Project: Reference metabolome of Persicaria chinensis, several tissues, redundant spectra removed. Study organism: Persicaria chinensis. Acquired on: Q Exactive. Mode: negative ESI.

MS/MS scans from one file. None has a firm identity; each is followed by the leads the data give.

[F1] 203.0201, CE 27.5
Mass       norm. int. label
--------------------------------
97.0296    100        C5H5O2-
203.0200   80         C7H7O7- (precursor)
69.0346    77         C4H5O-
71.0139    58         C3H3O2-
141.0196   24         C6H5O4- (loss of CH2O3)
79.0190    15         C5H3O-
87.0088    13         C3H3O3-
85.0295    11         C4H5O2-
95.0140    11         C5H3O2-
104.9775   9
115.0039   9          C4H3O4- (loss of C3H4O3)
72.9932    8          C2HO3-
103.9205   7
123.0090   6
75.0089    6          C2H3O3-
113.0246   4          C5H5O3- (loss of C2H2O4)
129.0198   4          C5H5O4- (loss of C2H2O3)
186.0772   4
58.0296    4
111.0087   3
57.0345    3
139.0874   3
159.0301   3
60.9930    3
141.1036   3
98.0329    2
148.9546   2
67.0189    2
Interpretation: Tentatively Daucic acid, O=C(O)C1=CC(O)C(O)C(C(=O)O)O1 (C7H8O7, [M-H]-). (p = 0.62).
Chance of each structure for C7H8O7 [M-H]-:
Daucic acid, O=C(O)C1=CC(O)C(O)C(C(=O)O)O1, p=62%
O=C(O)CC(O)C1OC(=O)C(O)=C1O, p=4%
other, p=34%

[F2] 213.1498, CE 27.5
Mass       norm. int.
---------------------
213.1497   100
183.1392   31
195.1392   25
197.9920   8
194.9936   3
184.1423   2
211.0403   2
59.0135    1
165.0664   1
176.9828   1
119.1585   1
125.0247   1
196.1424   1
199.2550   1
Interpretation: Losses from the precursor: H2O to 195.1392, CH2O to 183.1392. Formula candidates: C12H21O3- (47% of fragment height). The first would be C12H22O3 as [M-H]-. If C12H21O3-: peaks explained: 195.1392 C12H19O2-, 183.1392 C11H19O2-, 59.0135 C2H3O2-. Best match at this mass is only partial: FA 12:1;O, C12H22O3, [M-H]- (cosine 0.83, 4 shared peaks).

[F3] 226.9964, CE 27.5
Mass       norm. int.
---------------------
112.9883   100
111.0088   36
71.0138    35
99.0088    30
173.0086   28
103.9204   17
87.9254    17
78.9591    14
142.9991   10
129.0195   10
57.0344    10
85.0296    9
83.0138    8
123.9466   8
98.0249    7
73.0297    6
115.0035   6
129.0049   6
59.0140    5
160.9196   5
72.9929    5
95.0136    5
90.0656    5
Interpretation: Formula candidates: C5H8O8P- (69% of fragment height). The first would be C5H9O8P as [M-H]-. If C5H8O8P-: fragment formulas: 142.9991 C5H3O5-, 129.0195 C5H5O4-, 115.0035 C4H3O4-, 112.9883 C4HO4-, 111.0088 C5H3O3-, 99.0088 C4H3O3-, 95.0136 C5H3O2-, 85.0296 C4H5O2-, 83.0138 C4H3O2-, 78.9591 O3P-, 73.0297 C3H5O2-, 72.9929 C2HO3-, 71.0138 C3H3O2-, 59.0140 C2H3O2-, 57.0344 C3H5O-. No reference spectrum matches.

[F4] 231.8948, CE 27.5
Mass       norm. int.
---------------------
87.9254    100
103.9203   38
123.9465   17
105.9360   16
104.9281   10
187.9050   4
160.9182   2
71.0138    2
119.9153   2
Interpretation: Reads as inorganic or metal-containing ion. (p = 0.80)

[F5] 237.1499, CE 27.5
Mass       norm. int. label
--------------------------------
237.1498   100        C14H21O3- (precursor)
97.0662    45         C6H9O-
59.0139    43         C2H3O2-
123.0818   42         C8H11O-
69.0347    20         C4H5O-
123.0089   14
179.1073   13         C11H15O2- (loss of C3H6O)
116.9290   12
139.0764   12         C8H11O2- (loss of C6H10O)
121.1022   9          C9H13-
147.1175   9          C11H15- (loss of C3H6O3)
175.1497   8          C13H19- (loss of CH2O3)
136.9419   7
167.0720   7          C9H11O3- (loss of C5H10)
93.0694    6
54.0040    6
Interpretation: A weak lead: FA 14:3;O, C14H22O3, [M-H]-. (p = 0.52)

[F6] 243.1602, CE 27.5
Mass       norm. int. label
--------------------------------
243.1603   100        C13H23O4- (precursor)
211.1346   5          C12H19O3- (loss of CH4O)
227.0239   1
85.0043    1
125.0974   1          C8H13O-
199.0760   1
227.8962   1
64.0186    1
90.8999    1
111.0087   1          C5H3O3-
113.1374   1
Interpretation: Ion C13H23O4-, likely [M-H]- of C13H24O4; structure open. (p = 0.87).
Chance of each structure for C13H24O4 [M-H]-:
12-methoxy-12-oxododecanoic acid, COC(=O)CCCCCCCCCCC(=O)O, p=20%
other, p=80%

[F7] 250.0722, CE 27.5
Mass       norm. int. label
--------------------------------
132.0304   100        C4H6NO4-
88.0405    86         C3H6NO2-
250.0722   17         C12H12NO5- (precursor)
115.0039   15         C4H3O4-
71.0139    6          C3H3O2-
114.0198   5          C4H4NO3-
135.0455   4          C8H7O2-
91.0557    3
206.0826   2
Interpretation: Likely Phenylacetylaspartic acid, O=C(O)CC(NC(=O)Cc1ccccc1)C(=O)O (C12H13NO5, [M-H]-). Likely class: Carboxylic acids and derivatives. (p = 0.85).
Chance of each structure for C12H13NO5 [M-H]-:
Phenylacetylaspartic acid, O=C(O)CC(NC(=O)Cc1ccccc1)C(=O)O, p=85%
other, p=15%

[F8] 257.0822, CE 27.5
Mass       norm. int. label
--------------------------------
151.0402   100        C8H7O3-
257.0820   13         C15H13O4- (precursor)
107.0504   12         C7H7O-
65.0397    9          C5H5-
109.0296   9          C6H5O2-
93.0348    5          C6H5O-
135.0090   3
152.0434   3
Interpretation: Likely Davidigenin, O=C(CCc1ccc(O)cc1)c1ccc(O)cc1O (C15H14O4, [M-H]-). (p = 0.72).
Chance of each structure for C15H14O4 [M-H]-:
Davidigenin, O=C(CCc1ccc(O)cc1)c1ccc(O)cc1O, p=72%
other, p=28%

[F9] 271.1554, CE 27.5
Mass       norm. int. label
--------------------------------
271.1551   100        C14H23O5- (precursor)
111.0817   64         C7H11O-
174.9924   64
59.0139    33         C2H3O2-
113.0610   28         C6H9O2-
97.0659    16         C6H9O-
141.0558   16         C7H9O3-
253.1445   14         C14H21O4- (loss of H2O)
155.0716   14         C8H11O3-
201.0195   12
139.0766   11         C8H11O2-
187.0043   11
243.0299   8
125.0242   8          C6H5O3-
99.0454    7          C5H7O2-
242.9931   7
199.0399   6
151.0043   6
65.0034    6          C4HO-
171.1024   6          C9H15O3-
173.1330   6          C13H17- (loss of CH6O5)
132.9817   6
135.0817   6          C9H11O-
171.0095   6
137.0614   5          C8H9O2-
127.0773   5          C7H11O2-
214.9989   5
171.0457   5
Interpretation: Ion C14H23O5-, likely [M-H]- of C14H24O5; structure open. (p = 0.80)

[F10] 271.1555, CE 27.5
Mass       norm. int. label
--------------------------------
271.1552   100        C14H23O5- (precursor)
111.0817   56         C7H11O-
155.0715   33         C8H11O3-
59.0138    23         C2H3O2-
139.0767   22         C8H11O2-
97.0660    19         C6H9O-
135.0818   17         C9H11O-
113.0610   16         C6H9O2-
141.0559   12         C7H9O3-
173.1335   11         C13H17- (loss of CH6O5)
58.0060    10
121.0661   7          C8H9O-
253.1453   7          C14H21O4- (loss of H2O)
127.0767   7          C7H11O2-
83.0503    6          C5H7O-
137.0610   6          C8H9O2-
109.0660   5          C7H9O-
191.1441   5          C13H19O- (loss of CH4O4)
73.0294    5          C3H5O2-
69.0345    5          C4H5O-
143.0714   5          C7H11O3-
243.0298   4
187.0039   4
215.0347   4
57.0344    3          C3H5O-
99.0818    3          C6H11O-
242.9930   3
71.0138    3          C3H3O2-
Interpretation: A weak lead: FA 14:2;O3, C14H24O5, [M-H]-. (p = 0.53)

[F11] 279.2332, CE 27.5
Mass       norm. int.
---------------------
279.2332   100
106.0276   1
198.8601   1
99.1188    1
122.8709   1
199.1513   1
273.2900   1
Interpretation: Ion C18H31O2-, likely [M-H]- of C18H32O2; structure open.

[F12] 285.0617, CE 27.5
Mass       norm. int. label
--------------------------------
108.0218   100        C6H4O2-•
152.0116   63         C7H4O4-•
285.0620   54         C12H13O8- (precursor)
153.0195   30         C7H5O4-
109.0300   17         C6H5O2-
Interpretation: [M-H]- of C12H14O8; a weak lead is O=C(O)c1cc(OC2OCC(O)C(O)C2O)ccc1O or something close to it. Likely class: Organooxygen compounds. (p = 0.53).
Chance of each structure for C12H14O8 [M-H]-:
O=C(O)c1cc(OC2OCC(O)C(O)C2O)ccc1O, p=41%
2,3-dihydroxybenzoic acid, O=C(O)c1cccc(OC2OCC(O)C(O)C2O)c1O, p=4%
other, p=55%

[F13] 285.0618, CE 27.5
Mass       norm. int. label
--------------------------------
108.0219   100        C6H4O2-•
152.0117   66         C7H4O4-•
285.0618   55         C12H13O8- (precursor)
153.0196   31         C7H5O4-
109.0300   16         C6H5O2-
Interpretation: [M-H]- of C12H14O8; a weak lead is O=C(O)c1cc(OC2OCC(O)C(O)C2O)ccc1O or something close to it. Likely class: Organooxygen compounds. (p = 0.53).
Chance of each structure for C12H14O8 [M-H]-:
O=C(O)c1cc(OC2OCC(O)C(O)C2O)ccc1O, p=41%
2,3-dihydroxybenzoic acid, O=C(O)c1cccc(OC2OCC(O)C(O)C2O)c1O, p=4%
other, p=55%

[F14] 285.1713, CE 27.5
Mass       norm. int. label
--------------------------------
87.0452    100        C4H7O2-
285.1711   37         C15H25O5- (precursor)
135.1181   21         C10H15-
83.0503    7          C5H7O-
101.0609   7          C5H9O2-
241.1807   6          C14H25O3- (loss of CO2)
57.0346    5          C3H5O-
198.0783   3
71.0502    2
205.1597   2
85.0297    2
133.1025   2
Interpretation: Ion C15H25O5-, likely [M-H]- of C15H26O5; structure open. (p = 0.80)

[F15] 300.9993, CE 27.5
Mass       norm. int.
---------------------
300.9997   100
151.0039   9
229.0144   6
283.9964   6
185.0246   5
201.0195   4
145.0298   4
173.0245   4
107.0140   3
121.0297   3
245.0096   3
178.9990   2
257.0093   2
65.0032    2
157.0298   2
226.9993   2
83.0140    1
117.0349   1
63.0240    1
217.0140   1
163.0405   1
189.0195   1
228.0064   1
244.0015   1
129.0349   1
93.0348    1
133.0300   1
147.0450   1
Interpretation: The ion is C14H5O8-.

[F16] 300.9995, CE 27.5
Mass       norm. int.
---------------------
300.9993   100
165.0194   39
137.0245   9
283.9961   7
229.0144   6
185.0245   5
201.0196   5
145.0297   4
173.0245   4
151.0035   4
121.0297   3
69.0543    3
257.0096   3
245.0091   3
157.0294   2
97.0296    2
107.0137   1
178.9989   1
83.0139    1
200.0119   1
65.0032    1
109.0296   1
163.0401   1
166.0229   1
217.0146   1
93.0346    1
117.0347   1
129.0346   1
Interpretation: The ion is C14H5O8-.

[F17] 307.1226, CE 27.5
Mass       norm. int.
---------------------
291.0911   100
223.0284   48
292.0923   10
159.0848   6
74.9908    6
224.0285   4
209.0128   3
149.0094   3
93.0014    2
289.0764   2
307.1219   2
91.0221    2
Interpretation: Formula candidates: C13H23O6S- (82% of fragment height). The first would be C13H24O6S as [M-H]-. If C13H23O6S-: peaks explained: 291.0911 C12H19O6S-, 223.0284 C7H11O6S-, 159.0848 C8H15OS-, 74.9908 C2H3OS-. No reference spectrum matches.

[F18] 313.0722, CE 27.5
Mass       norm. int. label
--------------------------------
255.0302   100
313.0718   86         C17H13O6- (precursor)
241.0509   58         C14H9O4- (loss of C3H4O2)
298.0484   43         C16H10O6-•
270.0534   41         C15H10O5-•
269.0457   20         C15H9O5- (loss of C2H4O)
211.0402   17         C13H7O3-
298.0121   17
226.0275   10
213.0558   8          C13H9O3-
227.0349   7          C13H7O4- (loss of C4H6O2)
256.0336   6
183.0454   6          C12H7O2-
242.0541   4
68.9983    4
141.0347   3
198.0319   3
299.0521   3
297.0406   2
149.0565   2
271.0563   2
148.0538   2
Interpretation: [M-H]- of C17H14O6; a weak lead is Ermanin, COc1ccc(-c2oc3cc(O)cc(O)c3c(=O)c2OC)cc1 or something close to it. (p = 0.65)

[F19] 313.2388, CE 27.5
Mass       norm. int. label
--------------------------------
313.2386   100        C18H33O4- (precursor)
295.2279   15         C18H31O3- (loss of H2O)
169.1236   8          C10H17O2-
285.0039   2
143.1079   2          C8H15O2-
277.2173   1          C18H29O2- (loss of 2 H2O)
311.2237   1
113.0975   1          C7H13O-
296.2310   1
111.0817   1          C7H11O-
Interpretation: A weak lead: FA 18:1;O2, C18H34O4, [M-H]-. (p = 0.54)
